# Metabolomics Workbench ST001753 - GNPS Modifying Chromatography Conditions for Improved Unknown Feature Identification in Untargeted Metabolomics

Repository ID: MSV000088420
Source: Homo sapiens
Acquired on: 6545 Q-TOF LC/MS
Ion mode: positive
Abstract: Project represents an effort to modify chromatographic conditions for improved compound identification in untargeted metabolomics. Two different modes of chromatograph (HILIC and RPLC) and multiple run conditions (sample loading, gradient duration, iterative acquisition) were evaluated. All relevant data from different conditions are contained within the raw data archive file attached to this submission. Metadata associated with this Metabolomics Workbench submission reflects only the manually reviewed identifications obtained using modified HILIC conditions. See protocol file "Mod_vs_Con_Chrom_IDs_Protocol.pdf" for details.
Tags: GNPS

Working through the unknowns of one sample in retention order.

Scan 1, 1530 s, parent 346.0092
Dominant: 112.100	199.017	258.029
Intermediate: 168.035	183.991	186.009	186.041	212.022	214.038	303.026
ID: Not annotated.

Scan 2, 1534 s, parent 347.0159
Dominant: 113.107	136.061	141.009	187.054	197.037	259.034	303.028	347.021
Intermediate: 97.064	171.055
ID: Precursor loses CO2 to 303.028. Small ions: 113.107 C6H13N2+.

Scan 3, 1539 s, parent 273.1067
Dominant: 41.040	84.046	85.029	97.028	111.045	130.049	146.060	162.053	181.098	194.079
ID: Small ions: 85.029 C4H5O2+, 84.046 C4H6NO+, 41.040 C3H5+. Possible markers: 84.046 (glutamate or glutamine fragment). Ranked ion formulas (unconfirmed): C11H17N2O6+, score 0.27.

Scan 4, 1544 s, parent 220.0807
Dominant: 60.046 [C2H6NO+]	97.028 [C5H5O2+]	108.043 [C6H6NO+]
Intermediate: 69.034 [C4H5O+]	83.061	88.038 [C3H6NO2+]	126.055 [C6H8NO2+ (loss of C2H6O4)]	143.058	171.972	174.071
ID: Ion formula probably C8H14NO6+.

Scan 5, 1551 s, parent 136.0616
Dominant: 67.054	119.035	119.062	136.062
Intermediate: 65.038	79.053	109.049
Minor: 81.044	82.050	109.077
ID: Composition C5H6N5+; not identified further.

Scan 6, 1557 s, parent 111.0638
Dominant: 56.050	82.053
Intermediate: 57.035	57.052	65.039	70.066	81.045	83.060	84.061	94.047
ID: Not annotated.

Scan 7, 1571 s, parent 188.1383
Dominant: 84.080 [C5H10N+]	130.086 [C6H12NO2+ (loss of C2H6N2)]	143.117 [C7H15N2O+ (loss of CH3NO)]
Intermediate: 86.095 [C5H12N+]
Minor: 188.140 [C8H18N3O2+ precursor]
ID: Tentatively NIL, CC(=N)NCCCCC(N)C(=O)O (C8H17N3O2, [M+H]+). Likely class: Carboxylic acids and derivatives.
Candidates for C8H17N3O2 [M+H]+, with the chance of each: 0.60 NIL, CC(=N)NCCCCC(N)C(=O)O; 0.40 other

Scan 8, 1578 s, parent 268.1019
Dominant: 84.046 [C4H6NO+]	88.040 [C3H6NO2+]	130.050 [C5H8NO3+]	184.061 [C8H10NO4+ (loss of CH8O4)]	186.074	232.082 [C9H14NO6+ (loss of 2 H2O)]
Intermediate: 61.030	118.050 [C4H8NO3+]	142.048	143.056
ID: C9H18NO8+; most likely C9H17NO8 as [M+H]+. No structure assigned.
Candidates for C9H17NO8 [M+H]+, with the chance of each: 0.46 Neuraminic acid, NC1C(O)CC(O)(C(=O)O)OC1C(O)C(O)CO; 0.05 5-amino-4,6,7,8,9-pentahydroxy-2-oxononanoic acid, NC(C(O)CC(=O)C(=O)O)C(O)C(O)C(O)CO; 0.49 other

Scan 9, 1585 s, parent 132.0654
Dominant: 42.034 [C2H4N+ (loss of C3H6O3)]	45.034 [C2H5O+ (loss of C3H5NO2)]	56.050 [C3H6N+ (loss of C2H4O3)]	62.929	74.060 [C3H8NO+ (loss of C2H2O2)]
Intermediate: 58.064 [C3H8N+ (loss of C2H2O3)]	60.045 [C2H6NO+ (loss of C3H4O2)]	86.060 [C4H8NO+ (loss of CH2O2)]	88.041	103.955
ID: C5H10NO3+; most likely C5H9NO3 as [M+H]+. No structure assigned.

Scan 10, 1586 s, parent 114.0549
Dominant: 56.050 [C3H6N+ (loss of C2H2O2)]
Intermediate: 58.029 [C2H4NO+ (loss of C3H4O)]	59.013 [C2H3O2+ (loss of C3H5N)]	86.060 [C4H8NO+ (loss of CO)]
Minor: 41.039 [C3H5+ (loss of C2H3NO2)]	56.079	67.933	68.049 [C4H6N+ (loss of CH2O2)]
ID: C5H8NO2+; most likely C5H7NO2 as [M+H]+. No structure assigned.
Candidates for C5H7NO2 [M+H]+, with the chance of each: 0.18 N-Methylsuccinimide, CN1C(=O)CCC1=O; 0.03 2-ethylidene-1,3-oxazolidin-4-one, CC=C1NC(=O)CO1; 0.79 other

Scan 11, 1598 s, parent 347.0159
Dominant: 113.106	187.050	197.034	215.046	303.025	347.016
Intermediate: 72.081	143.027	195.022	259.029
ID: Precursor loses CO2 to 303.025. Small ions: 72.081 C4H10N+.

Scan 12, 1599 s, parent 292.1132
Dominant: 132.065 [C5H10NO3+]	160.060 [C6H10NO4+]
Intermediate: 86.060 [C4H8NO+]	114.054 [C5H8NO2+]
Minor: 60.045	74.060 [C3H8NO+]	88.039 [C3H6NO2+]	102.055 [C4H8NO2+]	104.070	130.049
ID: Tentatively NC(=O)CN(CCN(CC(=O)O)CC(=O)O)CC(=O)O or a related isomer (C10H17N3O7, [M+H]+). Likely class: Carboxylic acids and derivatives.
Candidates for C10H17N3O7 [M+H]+, with the chance of each: 0.40 NC(=O)CN(CCN(CC(=O)O)CC(=O)O)CC(=O)O; 0.60 other

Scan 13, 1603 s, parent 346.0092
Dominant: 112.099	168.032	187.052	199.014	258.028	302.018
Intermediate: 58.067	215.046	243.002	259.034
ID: Precursor loses CO2 to 302.018. Small ions: 58.067 C3H8N+.

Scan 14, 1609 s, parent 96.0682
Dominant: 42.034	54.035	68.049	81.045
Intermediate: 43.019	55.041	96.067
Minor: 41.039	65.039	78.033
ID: Small ions: 81.045 C4H5N2+, 54.035 C3H4N+, 42.034 C2H4N+, 41.039 C3H5+.

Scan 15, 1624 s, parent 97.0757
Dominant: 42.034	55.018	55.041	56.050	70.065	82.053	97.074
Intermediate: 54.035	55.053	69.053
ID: Precursor loses HCN to 70.065. Ranked ion formulas (unconfirmed): C5H9N2+, score 0.86. If right, neutral C5H8N2, [M+H]+. If C5H9N2+: fragment formulas: 70.065 C4H8N+, 56.050 C3H6N+, 55.053 C4H7+, 42.034 C2H4N+.

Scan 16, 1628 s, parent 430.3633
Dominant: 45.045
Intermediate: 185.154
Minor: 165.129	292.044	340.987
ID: Ranked ion formulas (unconfirmed): C23H48N3O4+, score 0.62. If right, neutral C23H47N3O4, [M+H]+. If C23H48N3O4+: main product ions: 185.154 C11H21O2+, 165.129 C11H17O+.

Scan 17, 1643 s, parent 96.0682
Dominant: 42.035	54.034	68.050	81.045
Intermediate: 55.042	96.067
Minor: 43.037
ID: Small ions: 81.045 C4H5N2+, 68.050 C4H6N+, 54.034 C3H4N+, 42.035 C2H4N+.

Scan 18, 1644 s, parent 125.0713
Dominant: 96.068	97.076 [C5H9N2+ (loss of CO)]
Intermediate: 84.044 [C4H6NO+ (loss of C2H3N)]	95.060 [C5H7N2+ (loss of CH2O)]	125.069 [C6H9N2O+ precursor]
Minor: 42.035 [C2H4N+ (loss of C4H5NO)]	44.014	56.049 [C3H6N+ (loss of C3H3NO)]	81.046	84.061
ID: C6H9N2O+; most likely C6H8N2O as [M+H]+. No structure assigned.
Candidates for C6H8N2O [M+H]+, with the chance of each: 0.07 2-(3-methylimidazol-4-yl)acetaldehyde, Cn1cncc1CC=O; 0.07 Cn1cnc(CC=O)c1; 0.86 other

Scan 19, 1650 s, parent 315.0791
Dominant: 315.078 [C10H16N2NaO8+ precursor]
Intermediate: 182.041 [C6H9NNaO4+]	257.073 [C8H14N2NaO6+ (loss of C2H2O2)]
Minor: 97.062 [C4H10NaO+]	137.105 [C6H14N2Na+]	162.112 [C7H16NO3+]	239.061	253.109	254.098	298.170
ID: Tentatively EDTA, O=C(O)CN(CCN(CC(=O)O)CC(=O)O)CC(=O)O or a related isomer (C10H16N2O8, [M+Na]+). Likely class: Carboxylic acids and derivatives.
Candidates for C10H16N2O8 [M+Na]+, with the chance of each: 0.47 EDTA, O=C(O)CN(CCN(CC(=O)O)CC(=O)O)CC(=O)O; 0.53 other

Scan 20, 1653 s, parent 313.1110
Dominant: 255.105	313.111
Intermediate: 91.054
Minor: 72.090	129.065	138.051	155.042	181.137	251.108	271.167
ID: Small ions: 91.054 C7H7+. Possible markers: 91.054 (benzyl or tropylium).

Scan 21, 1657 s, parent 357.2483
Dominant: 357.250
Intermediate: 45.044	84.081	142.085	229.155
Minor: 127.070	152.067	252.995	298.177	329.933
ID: Precursor loses C3H9N to 298.177. Ranked ion formulas (unconfirmed): C17H33N4O4+, score 0.64. If right, neutral C17H32N4O4, [M+H]+. If C17H33N4O4+: peaks explained: 298.177 C14H24N3O4+, 229.155 C11H21N2O3+, 152.067 C3H10N3O4+, 84.081 C5H10N+.

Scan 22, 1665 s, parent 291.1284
Dominant: 132.066 [C5H10NO3+]	158.091 [C6H12N3O2+]	160.060 [C6H10NO4+]	246.106 [C9H16N3O5+ (loss of CH3NO)]
Intermediate: 60.047	113.071 [C5H9N2O+]	129.066 [C5H9N2O2+]	159.075 [C6H11N2O3+]	189.086 [C7H13N2O4+]	247.241
ID: Tentatively NC(=O)CN(CCN(CC(=O)O)CC(=O)O)CC(N)=O or a related isomer (C10H18N4O6, [M+H]+). Likely class: Carboxylic acids and derivatives.
Candidates for C10H18N4O6 [M+H]+, with the chance of each: 0.31 NC(=O)CN(CCN(CC(=O)O)CC(=O)O)CC(N)=O; 0.15 NC(=O)CN(CCN(CC(N)=O)CC(=O)O)CC(=O)O; 0.04 NC(=O)CN(CCN(CNC=O)CC(=O)O)COC=O; 0.50 other

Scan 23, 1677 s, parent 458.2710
Dominant: 458.272 [C19H36N7O6+ precursor]
Intermediate: 45.045	227.111	361.019
Minor: 70.065 [C4H8N+]	115.088 [C5H11N2O+]	119.087	215.136	244.142	335.295
ID: C19H36N7O6+; most likely C19H35N7O6 as [M+H]+. No structure assigned. Likely class: Polypeptides. This scan alone may not settle the call.
Candidates for C19H35N7O6 [M+H]+, with the chance of each: 0.15 CC(C)C(NC(=O)C1CCCN1C(=O)C(CCCNC(=N)N)NC(=O)C(N)CO)C(=O)O (in silico); 0.85 other

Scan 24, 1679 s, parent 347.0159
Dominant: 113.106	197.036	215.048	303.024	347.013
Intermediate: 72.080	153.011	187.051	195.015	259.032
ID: Small ions: 113.106 C6H13N2+, 72.080 C4H10N+.

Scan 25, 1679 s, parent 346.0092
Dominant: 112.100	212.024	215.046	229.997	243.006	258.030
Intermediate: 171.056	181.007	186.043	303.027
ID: No annotation.

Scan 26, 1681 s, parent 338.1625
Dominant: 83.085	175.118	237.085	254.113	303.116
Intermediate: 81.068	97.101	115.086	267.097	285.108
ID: Small ions: 115.086 C5H11N2O+, 97.101 C7H13+, 83.085 C6H11+.

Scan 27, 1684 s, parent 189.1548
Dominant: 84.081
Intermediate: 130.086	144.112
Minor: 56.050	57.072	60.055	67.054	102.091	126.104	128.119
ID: No confident match or formula.

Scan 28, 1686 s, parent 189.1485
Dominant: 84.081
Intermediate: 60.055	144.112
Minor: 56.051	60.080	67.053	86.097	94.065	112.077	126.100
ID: Not annotated.

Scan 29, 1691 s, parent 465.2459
Dominant: 120.080 [C8H10N+]	147.111	319.140 [C15H19N4O4+]	465.246 [C21H33N6O6+ precursor]
Intermediate: 129.100	130.085 [C6H12NO2+]	130.106	172.068	294.179	448.220 [C21H30N5O6+ (loss of NH3)]
ID: Ion formula probably C21H33N6O6+.

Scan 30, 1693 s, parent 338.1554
Dominant: 237.086 [C11H13N2O4+]
Intermediate: 83.085 [C6H11+]	110.060 [C6H8NO+]	113.071 [C5H9N2O+]	114.055 [C5H8NO2+]	159.075 [C6H11N2O3+]	254.113 [C11H16N3O4+ (loss of CH8O4)]	267.098 [C12H15N2O5+ (loss of H9NO3)]	285.110 [C12H17N2O6+ (loss of 2 H2O + NH3)]	303.116 [C12H19N2O7+ (loss of H2O + NH3)]
ID: C12H24N3O8+; most likely C12H23N3O8 as [M+H]+. No structure assigned.
Candidates for C12H23N3O8 [M+H]+, with the chance of each: 0.11 NC(=O)NCCCC(NCC(=O)C(O)C(O)C(O)CO)C(=O)O (in silico); 0.03 NC(=O)NCCCC(NCC1(O)OC(CO)C(O)C1O)C(=O)O (in silico); 0.86 other
